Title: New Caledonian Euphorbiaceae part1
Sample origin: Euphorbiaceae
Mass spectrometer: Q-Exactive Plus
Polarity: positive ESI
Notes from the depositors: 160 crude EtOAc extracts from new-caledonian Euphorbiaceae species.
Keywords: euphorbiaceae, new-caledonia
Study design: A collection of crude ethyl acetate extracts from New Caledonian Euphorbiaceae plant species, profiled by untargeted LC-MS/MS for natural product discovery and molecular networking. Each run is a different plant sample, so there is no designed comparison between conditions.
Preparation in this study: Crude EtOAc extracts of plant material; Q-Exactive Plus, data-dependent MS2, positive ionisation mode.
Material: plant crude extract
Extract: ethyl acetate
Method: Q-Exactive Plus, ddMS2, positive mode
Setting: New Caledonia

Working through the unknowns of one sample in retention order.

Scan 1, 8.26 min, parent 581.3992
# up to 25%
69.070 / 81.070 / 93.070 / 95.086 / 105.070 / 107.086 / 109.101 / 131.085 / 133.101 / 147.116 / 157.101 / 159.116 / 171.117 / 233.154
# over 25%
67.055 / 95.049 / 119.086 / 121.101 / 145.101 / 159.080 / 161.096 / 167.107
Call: Low-mass fragments fit 171.117 C13H15+, 157.101 C12H13+, 145.101 C11H13+, 131.085 C10H11+, 119.086 C9H11+, 109.101 C8H13+, 107.086 C8H11+, 105.070 C8H9+, 95.086 C7H11+, 95.049 C6H7O+, 93.070 C7H9+, 81.070 C6H9+, 69.070 C5H9+, 67.055 C5H7+. No confident formula. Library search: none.

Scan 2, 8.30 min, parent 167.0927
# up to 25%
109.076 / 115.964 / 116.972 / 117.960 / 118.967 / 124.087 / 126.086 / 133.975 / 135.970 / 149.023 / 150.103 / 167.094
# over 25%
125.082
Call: Low-mass fragments fit 125.082 C5H9N4+, 124.087 C6H10N3+. No confident formula. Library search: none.

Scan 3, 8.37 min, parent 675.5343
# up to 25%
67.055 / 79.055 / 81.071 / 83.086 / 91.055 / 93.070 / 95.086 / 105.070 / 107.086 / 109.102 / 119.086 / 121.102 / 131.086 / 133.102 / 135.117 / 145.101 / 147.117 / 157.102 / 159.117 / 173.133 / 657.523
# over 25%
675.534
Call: Low-mass fragments fit 173.133 C13H17+, 159.117 C12H15+, 157.102 C12H13+, 147.117 C11H15+, 145.101 C11H13+, 131.086 C10H11+, 119.086 C9H11+, 109.102 C8H13+, 107.086 C8H11+, 105.070 C8H9+, 95.086 C7H11+, 93.070 C7H9+, 91.055 C7H7+, 81.071 C6H9+, 79.055 C6H7+, 67.055 C5H7+. No confident formula. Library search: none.

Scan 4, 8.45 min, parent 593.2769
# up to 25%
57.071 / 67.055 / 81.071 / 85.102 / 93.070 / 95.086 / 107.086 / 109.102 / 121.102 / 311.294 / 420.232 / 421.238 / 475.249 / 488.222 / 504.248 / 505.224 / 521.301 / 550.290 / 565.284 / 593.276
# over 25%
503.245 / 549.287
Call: Low-mass fragments fit 95.086 C7H11+, 81.071 C6H9+. No confident formula. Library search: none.

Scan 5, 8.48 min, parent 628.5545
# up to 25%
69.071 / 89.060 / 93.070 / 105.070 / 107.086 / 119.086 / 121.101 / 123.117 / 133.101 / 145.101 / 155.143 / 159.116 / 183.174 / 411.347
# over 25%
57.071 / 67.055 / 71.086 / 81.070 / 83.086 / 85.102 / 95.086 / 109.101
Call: Low-mass fragments fit 155.143 C10H19O+, 145.101 C11H13+, 123.117 C9H15+, 119.086 C9H11+, 109.101 C8H13+, 107.086 C8H11+, 105.070 C8H9+, 95.086 C7H11+, 93.070 C7H9+, 89.060 C4H9O2+, 85.102 C6H13+, 83.086 C6H11+, 81.070 C6H9+, 71.086 C5H11+, 69.071 C5H9+, 67.055 C5H7+. No confident formula. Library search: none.

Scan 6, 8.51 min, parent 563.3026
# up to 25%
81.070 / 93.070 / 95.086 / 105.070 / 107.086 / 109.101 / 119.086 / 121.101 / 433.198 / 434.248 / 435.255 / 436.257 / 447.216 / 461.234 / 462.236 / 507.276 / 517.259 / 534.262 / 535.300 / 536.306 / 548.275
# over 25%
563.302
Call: Low-mass fragments fit 119.086 C9H11+, 109.101 C8H13+, 107.086 C8H11+, 105.070 C8H9+, 95.086 C7H11+, 93.070 C7H9+, 81.070 C6H9+. No confident formula. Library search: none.

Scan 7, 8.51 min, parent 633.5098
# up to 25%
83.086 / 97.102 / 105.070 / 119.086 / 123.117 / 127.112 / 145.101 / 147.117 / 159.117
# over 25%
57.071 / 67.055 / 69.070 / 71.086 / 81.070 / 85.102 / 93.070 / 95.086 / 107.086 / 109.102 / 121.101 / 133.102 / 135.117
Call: Low-mass fragments fit 159.117 C12H15+, 147.117 C11H15+, 145.101 C11H13+, 127.112 C8H15O+, 123.117 C9H15+, 119.086 C9H11+, 109.102 C8H13+, 107.086 C8H11+, 105.070 C8H9+, 97.102 C7H13+, 95.086 C7H11+, 93.070 C7H9+, 85.102 C6H13+, 83.086 C6H11+, 81.070 C6H9+, 71.086 C5H11+, 69.070 C5H9+, 67.055 C5H7+. No confident formula. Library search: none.

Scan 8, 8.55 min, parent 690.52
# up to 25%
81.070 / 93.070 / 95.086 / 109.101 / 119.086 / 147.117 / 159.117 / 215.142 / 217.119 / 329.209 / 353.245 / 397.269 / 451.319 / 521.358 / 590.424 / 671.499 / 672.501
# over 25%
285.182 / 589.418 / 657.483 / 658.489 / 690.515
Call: Low-mass fragments fit 159.117 C12H15+, 147.117 C11H15+, 119.086 C9H11+, 109.101 C8H13+, 95.086 C7H11+, 93.070 C7H9+, 81.070 C6H9+. No confident formula. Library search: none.

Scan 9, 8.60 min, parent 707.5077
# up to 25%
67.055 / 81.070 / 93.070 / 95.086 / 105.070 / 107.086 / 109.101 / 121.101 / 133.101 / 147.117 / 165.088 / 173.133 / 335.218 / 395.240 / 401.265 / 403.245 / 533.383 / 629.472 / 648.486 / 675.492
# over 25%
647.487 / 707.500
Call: Low-mass fragments fit 173.133 C13H17+, 147.117 C11H15+, 109.101 C8H13+, 107.086 C8H11+, 105.070 C8H9+, 95.086 C7H11+, 93.070 C7H9+, 81.070 C6H9+, 67.055 C5H7+. No confident formula. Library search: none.

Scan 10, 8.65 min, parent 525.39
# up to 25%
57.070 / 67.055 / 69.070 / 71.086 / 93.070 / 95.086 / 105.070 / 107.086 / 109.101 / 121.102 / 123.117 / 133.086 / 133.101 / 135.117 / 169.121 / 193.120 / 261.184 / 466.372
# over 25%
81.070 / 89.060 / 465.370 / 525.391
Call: Low-mass fragments fit 123.117 C9H15+, 109.101 C8H13+, 107.086 C8H11+, 105.070 C8H9+, 95.086 C7H11+, 93.070 C7H9+, 89.060 C4H9O2+, 81.070 C6H9+, 71.086 C5H11+, 69.070 C5H9+, 67.055 C5H7+, 57.070 C4H9+. No confident formula. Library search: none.

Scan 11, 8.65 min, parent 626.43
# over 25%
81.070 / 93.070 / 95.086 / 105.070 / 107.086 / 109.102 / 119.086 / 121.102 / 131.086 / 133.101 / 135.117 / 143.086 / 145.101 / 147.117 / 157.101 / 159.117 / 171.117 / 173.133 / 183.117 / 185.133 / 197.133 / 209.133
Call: Low-mass fragments fit 173.133 C13H17+, 171.117 C13H15+, 159.117 C12H15+, 157.101 C12H13+, 147.117 C11H15+, 145.101 C11H13+, 143.086 C11H11+, 131.086 C10H11+, 119.086 C9H11+, 109.102 C8H13+, 107.086 C8H11+, 105.070 C8H9+, 95.086 C7H11+, 93.070 C7H9+, 81.070 C6H9+. No confident formula. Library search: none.

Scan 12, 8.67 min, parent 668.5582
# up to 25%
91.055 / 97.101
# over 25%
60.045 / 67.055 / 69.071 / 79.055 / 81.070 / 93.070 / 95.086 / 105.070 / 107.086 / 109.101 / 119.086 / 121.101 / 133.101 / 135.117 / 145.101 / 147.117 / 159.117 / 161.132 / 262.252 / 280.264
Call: Low-mass fragments fit 159.117 C12H15+, 147.117 C11H15+, 145.101 C11H13+, 119.086 C9H11+, 109.101 C8H13+, 107.086 C8H11+, 105.070 C8H9+, 97.101 C7H13+, 95.086 C7H11+, 93.070 C7H9+, 91.055 C7H7+, 81.070 C6H9+, 79.055 C6H7+, 69.071 C5H9+, 67.055 C5H7+, 60.045 C2H6NO+. No confident formula. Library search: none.

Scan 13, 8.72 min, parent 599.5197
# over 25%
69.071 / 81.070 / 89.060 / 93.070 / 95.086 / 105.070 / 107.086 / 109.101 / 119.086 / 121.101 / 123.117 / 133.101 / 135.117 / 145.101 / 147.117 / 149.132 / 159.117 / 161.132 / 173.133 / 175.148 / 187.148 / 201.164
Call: Low-mass fragments fit 173.133 C13H17+, 161.132 C12H17+, 159.117 C12H15+, 149.132 C11H17+, 147.117 C11H15+, 145.101 C11H13+, 123.117 C9H15+, 119.086 C9H11+, 109.101 C8H13+, 107.086 C8H11+, 105.070 C8H9+, 95.086 C7H11+, 93.070 C7H9+, 89.060 C4H9O2+, 81.070 C6H9+, 69.071 C5H9+. No confident formula. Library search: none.

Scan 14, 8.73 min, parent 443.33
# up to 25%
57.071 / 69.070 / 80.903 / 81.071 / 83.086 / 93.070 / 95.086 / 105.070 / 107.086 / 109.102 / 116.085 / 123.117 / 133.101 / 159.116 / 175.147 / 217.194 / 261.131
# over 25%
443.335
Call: Low-mass fragments fit 159.116 C12H15+, 123.117 C9H15+, 109.102 C8H13+, 107.086 C8H11+, 105.070 C8H9+, 95.086 C7H11+, 93.070 C7H9+, 83.086 C6H11+, 81.071 C6H9+, 69.070 C5H9+, 57.071 C4H9+. No confident formula. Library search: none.

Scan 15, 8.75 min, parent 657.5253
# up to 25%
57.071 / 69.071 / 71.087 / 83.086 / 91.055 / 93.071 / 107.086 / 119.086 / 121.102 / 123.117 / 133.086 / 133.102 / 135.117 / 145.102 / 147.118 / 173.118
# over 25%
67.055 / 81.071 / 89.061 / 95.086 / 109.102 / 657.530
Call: Low-mass fragments fit 147.118 C11H15+, 145.102 C11H13+, 123.117 C9H15+, 119.086 C9H11+, 109.102 C8H13+, 107.086 C8H11+, 95.086 C7H11+, 93.071 C7H9+, 91.055 C7H7+, 83.086 C6H11+, 81.071 C6H9+. No confident formula. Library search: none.

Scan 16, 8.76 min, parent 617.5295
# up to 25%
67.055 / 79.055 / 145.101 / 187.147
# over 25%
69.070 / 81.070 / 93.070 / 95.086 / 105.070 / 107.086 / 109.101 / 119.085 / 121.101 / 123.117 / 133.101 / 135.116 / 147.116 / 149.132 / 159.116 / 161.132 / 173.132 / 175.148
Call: Low-mass fragments fit 173.132 C13H17+, 161.132 C12H17+, 149.132 C11H17+, 147.116 C11H15+, 123.117 C9H15+, 119.085 C9H11+, 109.101 C8H13+, 107.086 C8H11+, 105.070 C8H9+, 95.086 C7H11+, 93.070 C7H9+, 81.070 C6H9+, 79.055 C6H7+, 69.070 C5H9+, 67.055 C5H7+. No confident formula. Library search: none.

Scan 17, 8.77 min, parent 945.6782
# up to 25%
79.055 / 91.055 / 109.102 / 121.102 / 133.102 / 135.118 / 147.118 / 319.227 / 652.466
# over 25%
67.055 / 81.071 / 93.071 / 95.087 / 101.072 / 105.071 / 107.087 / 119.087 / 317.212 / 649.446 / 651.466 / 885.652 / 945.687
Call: Low-mass fragments fit 147.118 C11H15+. No confident formula. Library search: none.

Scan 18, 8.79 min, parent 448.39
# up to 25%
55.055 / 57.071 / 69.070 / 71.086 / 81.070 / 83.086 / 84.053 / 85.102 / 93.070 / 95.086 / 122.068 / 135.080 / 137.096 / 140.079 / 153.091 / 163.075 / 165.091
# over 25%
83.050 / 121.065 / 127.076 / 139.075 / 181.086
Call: Low-mass fragments fit 137.096 C9H13O+, 135.080 C9H11O+, 127.076 C7H11O2+, 121.065 C8H9O+, 95.086 C7H11+, 93.070 C7H9+, 85.102 C6H13+, 83.086 C6H11+, 83.050 C5H7O+, 81.070 C6H9+, 71.086 C5H11+, 69.070 C5H9+, 55.055 C4H7+. No confident formula. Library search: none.

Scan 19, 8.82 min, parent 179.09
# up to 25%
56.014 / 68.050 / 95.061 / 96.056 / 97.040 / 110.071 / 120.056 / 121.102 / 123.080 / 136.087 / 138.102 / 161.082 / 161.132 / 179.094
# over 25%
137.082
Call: Low-mass fragments fit 137.082 C6H9N4+, 110.071 C5H8N3+, 97.040 C4H5N2O+, 95.061 C5H7N2+, 56.014 C2H2NO+. No confident formula. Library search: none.

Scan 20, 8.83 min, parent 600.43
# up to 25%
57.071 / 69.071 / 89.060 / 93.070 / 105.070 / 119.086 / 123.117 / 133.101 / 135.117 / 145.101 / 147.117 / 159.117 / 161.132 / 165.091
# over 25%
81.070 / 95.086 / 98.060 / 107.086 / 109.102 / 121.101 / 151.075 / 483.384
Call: Low-mass fragments fit 161.132 C12H17+, 159.117 C12H15+, 147.117 C11H15+, 145.101 C11H13+, 123.117 C9H15+, 119.086 C9H11+, 109.102 C8H13+, 107.086 C8H11+, 105.070 C8H9+, 98.060 C5H8NO+, 95.086 C7H11+, 93.070 C7H9+, 89.060 C4H9O2+, 81.070 C6H9+, 69.071 C5H9+, 57.071 C4H9+. No confident formula. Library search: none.

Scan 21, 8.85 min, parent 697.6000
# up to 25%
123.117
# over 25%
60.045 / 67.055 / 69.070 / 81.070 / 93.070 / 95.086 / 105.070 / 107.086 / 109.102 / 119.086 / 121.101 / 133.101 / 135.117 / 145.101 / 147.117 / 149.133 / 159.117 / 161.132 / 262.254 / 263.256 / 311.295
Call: Low-mass fragments fit 161.132 C12H17+, 159.117 C12H15+, 149.133 C11H17+, 147.117 C11H15+, 145.101 C11H13+, 123.117 C9H15+, 119.086 C9H11+, 109.102 C8H13+, 107.086 C8H11+, 105.070 C8H9+, 95.086 C7H11+, 93.070 C7H9+, 81.070 C6H9+, 69.070 C5H9+, 67.055 C5H7+, 60.045 C2H6NO+. No confident formula. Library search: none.

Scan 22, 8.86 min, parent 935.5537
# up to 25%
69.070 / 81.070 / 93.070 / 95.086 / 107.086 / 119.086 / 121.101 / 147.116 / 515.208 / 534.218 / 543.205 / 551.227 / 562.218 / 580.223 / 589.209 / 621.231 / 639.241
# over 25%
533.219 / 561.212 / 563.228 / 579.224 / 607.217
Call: Low-mass fragments fit 147.116 C11H15+, 119.086 C9H11+, 107.086 C8H11+, 95.086 C7H11+, 93.070 C7H9+, 81.070 C6H9+, 69.070 C5H9+. No confident formula. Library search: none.
